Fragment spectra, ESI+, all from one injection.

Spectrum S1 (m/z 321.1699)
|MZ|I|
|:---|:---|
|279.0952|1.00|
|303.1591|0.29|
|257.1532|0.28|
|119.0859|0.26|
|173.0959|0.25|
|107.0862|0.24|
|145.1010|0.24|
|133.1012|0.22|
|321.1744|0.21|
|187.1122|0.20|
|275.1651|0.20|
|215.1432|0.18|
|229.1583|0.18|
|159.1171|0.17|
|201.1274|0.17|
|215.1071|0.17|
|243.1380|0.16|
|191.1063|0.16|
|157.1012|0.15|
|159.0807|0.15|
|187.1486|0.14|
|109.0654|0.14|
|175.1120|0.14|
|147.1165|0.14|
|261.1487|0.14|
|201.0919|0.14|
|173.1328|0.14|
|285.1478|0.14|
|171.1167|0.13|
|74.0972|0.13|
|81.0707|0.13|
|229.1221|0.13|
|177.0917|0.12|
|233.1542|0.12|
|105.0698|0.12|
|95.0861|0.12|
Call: Likely formula C18H24O5 ([M+H]+, ion C18H25O5+). Confidence 0.86. RT = 396 s.
Peak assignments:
- 321.1744 = C18H25O5+ (precursor)
- 303.1591 = C18H23O4+
- 275.1651 = C17H23O3+
- 261.1487 = C16H21O3+
- 243.1380 = C16H19O2+
- 233.1542 = C15H21O2+
- 229.1221 = C15H17O2+
- 215.1432 = C15H19O+
- 215.1071 = C14H15O2+
- 201.1274 = C14H17O+
- 201.0919 = C13H13O2+
- 187.1486 = C14H19+
- 187.1122 = C13H15O+
- 177.0917 = C11H13O2+
- 175.1120 = C12H15O+
- 173.1328 = C13H17+
- 173.0959 = C12H13O+
- 171.1167 = C13H15+
- 159.1171 = C12H15+
- 159.0807 = C11H11O+
- 157.1012 = C12H13+
- 147.1165 = C11H15+
- 145.1010 = C11H13+
- 133.1012 = C10H13+
- 119.0859 = C9H11+
- 109.0654 = C7H9O+
- 107.0862 = C8H11+
- 105.0698 = C8H9+
- 95.0861 = C7H11+
- 81.0707 = C6H9+

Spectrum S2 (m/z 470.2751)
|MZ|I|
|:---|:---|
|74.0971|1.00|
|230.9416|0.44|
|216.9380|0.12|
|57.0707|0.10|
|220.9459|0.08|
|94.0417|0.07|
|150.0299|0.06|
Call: Best ion formula, uncertain: C24H40NO8+. This ion alone may not settle the call. Confidence 0.57. RT = 402 s.
Peak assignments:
- 74.0971 = C4H12N+
- 57.0707 = C4H9+

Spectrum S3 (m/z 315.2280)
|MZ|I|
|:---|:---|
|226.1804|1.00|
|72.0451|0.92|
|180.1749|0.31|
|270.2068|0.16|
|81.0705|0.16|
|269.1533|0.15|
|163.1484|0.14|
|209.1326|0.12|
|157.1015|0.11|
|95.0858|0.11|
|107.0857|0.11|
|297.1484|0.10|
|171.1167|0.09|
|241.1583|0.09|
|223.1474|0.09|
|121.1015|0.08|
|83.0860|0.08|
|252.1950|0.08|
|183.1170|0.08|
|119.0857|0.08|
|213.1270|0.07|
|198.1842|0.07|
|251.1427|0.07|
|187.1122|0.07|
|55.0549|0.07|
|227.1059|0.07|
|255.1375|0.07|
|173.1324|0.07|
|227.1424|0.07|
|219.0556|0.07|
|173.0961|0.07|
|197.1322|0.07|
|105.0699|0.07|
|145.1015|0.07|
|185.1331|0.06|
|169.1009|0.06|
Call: Best ion formula, uncertain: C16H31N2O4+. Confidence 0.77. RT = 400 s.
Peak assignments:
- 270.2068 = C15H28NO3+
- 226.1804 = C13H24NO2+
- 197.1322 = C15H17+
- 187.1122 = C13H15O+
- 185.1331 = C14H17+
- 183.1170 = C14H15+
- 180.1749 = C12H22N+
- 173.1324 = C13H17+
- 173.0961 = C12H13O+
- 171.1167 = C13H15+
- 169.1009 = C13H13+
- 163.1484 = C12H19+
- 157.1015 = C12H13+
- 145.1015 = C11H13+
- 121.1015 = C9H13+
- 119.0857 = C9H11+
- 107.0857 = C8H11+
- 105.0699 = C8H9+
- 95.0858 = C7H11+
- 83.0860 = C6H11+
- 81.0705 = C6H9+
- 72.0451 = C3H6NO+
- 55.0549 = C4H7+

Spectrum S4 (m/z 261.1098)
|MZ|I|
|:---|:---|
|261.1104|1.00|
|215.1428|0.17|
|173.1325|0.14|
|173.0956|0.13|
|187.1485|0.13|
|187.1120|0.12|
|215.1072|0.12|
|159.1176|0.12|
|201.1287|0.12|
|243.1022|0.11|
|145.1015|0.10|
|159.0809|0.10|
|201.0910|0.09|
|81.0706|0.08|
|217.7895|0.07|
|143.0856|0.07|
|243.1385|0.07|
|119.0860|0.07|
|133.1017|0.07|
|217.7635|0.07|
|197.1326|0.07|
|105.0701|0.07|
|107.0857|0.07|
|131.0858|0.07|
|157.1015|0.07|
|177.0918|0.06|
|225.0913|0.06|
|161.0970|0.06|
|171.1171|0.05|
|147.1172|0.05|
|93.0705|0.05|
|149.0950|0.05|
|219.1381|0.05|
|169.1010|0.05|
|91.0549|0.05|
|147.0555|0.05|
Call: Likely formula C13H18O4 ([M+Na]+, ion C13H18NaO4+). Confidence 0.87. RT = 393 s.
Peak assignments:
- 261.1104 = C13H18NaO4+ (precursor)
- 201.0910 = C13H13O2+
- 187.1120 = C13H15O+
- 177.0918 = C11H13O2+
- 169.1010 = C13H13+
- 161.0970 = C11H13O+
- 159.1176 = C12H15+
- 159.0809 = C11H11O+
- 157.1015 = C12H13+
- 149.0950 = C8H14NaO+
- 147.1172 = C11H15+
- 145.1015 = C11H13+
- 143.0856 = C11H11+
- 133.1017 = C10H13+
- 131.0858 = C10H11+
- 119.0860 = C9H11+
- 107.0857 = C8H11+
- 105.0701 = C8H9+
- 93.0705 = C7H9+
- 91.0549 = C7H7+
- 81.0706 = C6H9+

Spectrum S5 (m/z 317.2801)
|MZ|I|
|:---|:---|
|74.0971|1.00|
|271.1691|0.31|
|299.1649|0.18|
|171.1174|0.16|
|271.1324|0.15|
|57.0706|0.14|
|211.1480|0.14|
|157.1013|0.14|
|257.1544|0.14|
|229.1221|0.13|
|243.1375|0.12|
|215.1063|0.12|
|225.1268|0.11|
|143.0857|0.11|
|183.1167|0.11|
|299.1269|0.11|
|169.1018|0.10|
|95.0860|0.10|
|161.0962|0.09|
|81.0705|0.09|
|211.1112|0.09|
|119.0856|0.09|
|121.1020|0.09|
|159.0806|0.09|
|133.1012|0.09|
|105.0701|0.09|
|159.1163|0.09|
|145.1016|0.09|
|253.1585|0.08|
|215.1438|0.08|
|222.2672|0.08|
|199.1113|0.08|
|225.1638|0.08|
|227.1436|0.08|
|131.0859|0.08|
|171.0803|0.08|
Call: Small ions: 105.0701 C8H9+, 95.0860 C7H11+, 81.0705 C6H9+, 74.0971 C4H12N+, 57.0706 C4H9+. RT = 407 s

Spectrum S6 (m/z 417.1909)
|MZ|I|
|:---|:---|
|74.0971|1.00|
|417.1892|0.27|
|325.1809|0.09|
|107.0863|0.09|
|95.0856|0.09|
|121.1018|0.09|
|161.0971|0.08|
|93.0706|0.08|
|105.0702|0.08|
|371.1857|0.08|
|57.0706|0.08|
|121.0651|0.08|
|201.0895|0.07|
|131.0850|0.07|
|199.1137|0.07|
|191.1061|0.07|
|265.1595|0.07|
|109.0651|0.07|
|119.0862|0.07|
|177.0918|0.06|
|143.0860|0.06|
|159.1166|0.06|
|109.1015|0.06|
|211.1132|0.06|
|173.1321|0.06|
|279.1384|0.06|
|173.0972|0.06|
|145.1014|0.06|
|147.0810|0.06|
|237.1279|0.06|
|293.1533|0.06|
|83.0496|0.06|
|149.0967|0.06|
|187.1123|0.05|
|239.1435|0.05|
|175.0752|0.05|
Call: Best ion formula, uncertain: C23H29O7+. Some main peaks are unassigned, so the spectrum may be mixed. RT = 410 s

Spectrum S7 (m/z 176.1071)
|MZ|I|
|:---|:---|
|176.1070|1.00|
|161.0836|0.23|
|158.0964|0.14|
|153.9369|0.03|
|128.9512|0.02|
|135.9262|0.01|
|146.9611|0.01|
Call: Likely formula C11H13NO ([M+H]+, ion C11H14NO+). Confidence 0.84. RT = 394 s.
Peak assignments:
- 176.1070 = C11H14NO+ (precursor)
- 161.0836 = C10H11NO+•
- 158.0964 = C11H12N+
Structure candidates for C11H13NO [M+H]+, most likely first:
- 0.24 P-Dimethylaminocinnamaldehyde, CN(C)c1ccc(C=CC=O)cc1
- 0.04 2,4,7-trimethyl-1H-indol-6-ol, Cc1cc2c(C)cc(O)c(C)c2[nH]1
- 0.72 not listed

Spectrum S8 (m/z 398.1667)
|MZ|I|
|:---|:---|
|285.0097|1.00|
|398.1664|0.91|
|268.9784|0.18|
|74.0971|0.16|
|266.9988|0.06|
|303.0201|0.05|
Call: Reads as siloxane background ion. Confidence 0.95. RT = 411 s

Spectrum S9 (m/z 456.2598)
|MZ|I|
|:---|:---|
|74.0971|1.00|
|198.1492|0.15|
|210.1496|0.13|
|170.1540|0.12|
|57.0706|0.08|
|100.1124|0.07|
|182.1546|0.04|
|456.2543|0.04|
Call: Candidate ion formulas, none certain: C23H38NO8+, score 0.85. If C23H38NO8+: fragment formulas: 210.1496 C12H20NO2+, 198.1492 C11H20NO2+, 182.1546 C11H20NO+, 170.1540 C10H20NO+, 57.0706 C4H9+. RT = 400 s

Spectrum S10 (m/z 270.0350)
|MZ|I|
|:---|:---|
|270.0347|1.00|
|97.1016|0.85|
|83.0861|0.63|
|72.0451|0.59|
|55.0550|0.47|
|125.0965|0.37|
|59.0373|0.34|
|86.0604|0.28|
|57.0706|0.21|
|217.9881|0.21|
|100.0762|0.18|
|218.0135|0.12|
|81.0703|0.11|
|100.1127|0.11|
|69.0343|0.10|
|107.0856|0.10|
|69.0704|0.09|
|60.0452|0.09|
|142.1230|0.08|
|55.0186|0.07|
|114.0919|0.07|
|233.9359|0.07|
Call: Small ions: 72.0451 C3H6NO+, 69.0704 C5H9+, 69.0343 C4H5O+, 57.0706 C4H9+, 55.0186 C3H3O+. RT = 417 s

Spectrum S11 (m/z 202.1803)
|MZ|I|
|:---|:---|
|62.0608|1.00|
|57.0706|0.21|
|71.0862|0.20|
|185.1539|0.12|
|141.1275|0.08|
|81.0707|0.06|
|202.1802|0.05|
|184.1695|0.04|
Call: Tentatively N-(2-hydroxyethyl)nonanamide, CCCCCCCCC(=O)NCCO (C11H23NO2, [M+H]+). Likely class: Organonitrogen compounds. Confidence 0.68. RT = 407 s.
Peak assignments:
- 202.1802 = C11H24NO2+ (precursor)
- 185.1539 = C11H21O2+
- 184.1695 = C11H22NO+
- 141.1275 = C9H17O+
- 81.0707 = C6H9+
- 71.0862 = C5H11+
- 62.0608 = C2H8NO+
- 57.0706 = C4H9+
Structure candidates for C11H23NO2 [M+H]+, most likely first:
- 0.68 N-(2-hydroxyethyl)nonanamide, CCCCCCCCC(=O)NCCO
- 0.32 not listed

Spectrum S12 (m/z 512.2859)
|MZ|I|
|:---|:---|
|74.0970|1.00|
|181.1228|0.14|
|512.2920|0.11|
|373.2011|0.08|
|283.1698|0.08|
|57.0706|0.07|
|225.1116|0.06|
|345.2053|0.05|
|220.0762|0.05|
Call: Best ion formula, uncertain: C26H42NO9+. This ion alone may not settle the call. Confidence 0.81. RT = 412 s.
Peak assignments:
- 512.2920 = C26H42NO9+ (precursor)
- 220.0762 = C15H10NO+
- 181.1228 = C11H17O2+
- 74.0970 = C4H12N+
- 57.0706 = C4H9+

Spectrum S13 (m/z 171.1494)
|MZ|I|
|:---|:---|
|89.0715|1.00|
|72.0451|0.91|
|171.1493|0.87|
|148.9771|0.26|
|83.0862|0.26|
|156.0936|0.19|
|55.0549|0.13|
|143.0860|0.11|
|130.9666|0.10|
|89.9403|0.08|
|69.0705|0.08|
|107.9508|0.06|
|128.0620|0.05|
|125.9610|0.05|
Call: Tentatively 3-Cyclohexyl-1,1-dimethylurea, CN(C)C(=O)NC1CCCCC1 (C9H18N2O, [M+H]+). Confidence 0.54. RT = 392 s.
Peak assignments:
- 171.1493 = C9H19N2O+ (precursor)
- 89.0715 = C3H9N2O+
- 83.0862 = C6H11+
- 72.0451 = C3H6NO+
- 69.0705 = C5H9+
- 55.0549 = C4H7+
Structure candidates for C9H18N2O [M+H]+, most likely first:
- 0.54 3-Cyclohexyl-1,1-dimethylurea, CN(C)C(=O)NC1CCCCC1
- 0.46 not listed

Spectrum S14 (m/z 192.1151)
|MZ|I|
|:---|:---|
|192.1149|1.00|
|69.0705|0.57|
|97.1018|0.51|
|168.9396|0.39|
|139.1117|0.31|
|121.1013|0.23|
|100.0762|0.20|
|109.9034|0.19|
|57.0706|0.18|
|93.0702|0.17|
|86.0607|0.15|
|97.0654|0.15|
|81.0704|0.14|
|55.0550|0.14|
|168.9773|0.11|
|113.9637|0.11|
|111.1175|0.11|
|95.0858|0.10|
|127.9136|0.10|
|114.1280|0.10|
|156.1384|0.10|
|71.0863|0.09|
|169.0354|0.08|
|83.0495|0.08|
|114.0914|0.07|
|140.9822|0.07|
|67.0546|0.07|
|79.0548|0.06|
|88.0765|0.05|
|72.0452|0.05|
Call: Losses from the precursor: HCl to 156.1384. Small ions: 156.1384 C9H18NO+, 121.1013 C9H13+, 114.1280 C7H16N+, 114.0914 C6H12NO+, 111.1175 C8H15+, 100.0762 C5H10NO+, 97.1018 C7H13+, 97.0654 C6H9O+, 95.0858 C7H11+, 93.0702 C7H9+, 88.0765 C4H10NO+, 86.0607 C4H8NO+, 83.0495 C5H7O+, 81.0704 C6H9+, 79.0548 C6H7+, 71.0863 C5H11+, 69.0705 C5H9+, 67.0546 C5H7+, 57.0706 C4H9+. RT = 414 s

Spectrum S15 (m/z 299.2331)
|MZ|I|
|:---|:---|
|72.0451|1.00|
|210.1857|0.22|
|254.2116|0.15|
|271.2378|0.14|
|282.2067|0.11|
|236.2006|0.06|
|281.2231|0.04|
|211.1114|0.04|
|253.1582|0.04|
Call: Best ion formula, uncertain: C16H31N2O3+. Confidence 0.77. RT = 400 s.
Peak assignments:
- 282.2067 = C16H28NO3+
- 281.2231 = C16H29N2O2+
- 254.2116 = C15H28NO2+
- 210.1857 = C13H24NO+
- 72.0451 = C3H6NO+

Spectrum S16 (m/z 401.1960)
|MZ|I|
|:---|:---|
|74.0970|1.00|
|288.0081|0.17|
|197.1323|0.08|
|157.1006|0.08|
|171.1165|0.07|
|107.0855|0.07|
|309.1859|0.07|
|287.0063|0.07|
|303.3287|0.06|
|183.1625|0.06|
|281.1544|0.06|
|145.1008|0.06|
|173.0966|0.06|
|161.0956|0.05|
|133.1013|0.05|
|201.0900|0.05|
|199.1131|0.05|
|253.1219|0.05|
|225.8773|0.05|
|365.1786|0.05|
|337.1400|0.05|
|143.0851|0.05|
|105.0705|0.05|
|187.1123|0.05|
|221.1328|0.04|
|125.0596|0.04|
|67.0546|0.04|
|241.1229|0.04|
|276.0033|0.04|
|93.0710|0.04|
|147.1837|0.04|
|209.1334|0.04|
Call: Best ion formula, uncertain: C23H29O6+. Some main peaks are unassigned, so the spectrum may be mixed. RT = 412 s

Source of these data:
Source given for the study: environmental samples
Mass spectrometer: Q Exactive HF
Preparation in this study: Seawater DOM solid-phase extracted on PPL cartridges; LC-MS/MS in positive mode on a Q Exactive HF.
This injection: material: seawater dissolved organic matter; method: LC-MS/MS positive mode, Q Exactive HF; extract: PPL solid-phase extraction; setting: incubation experiment E1
Title: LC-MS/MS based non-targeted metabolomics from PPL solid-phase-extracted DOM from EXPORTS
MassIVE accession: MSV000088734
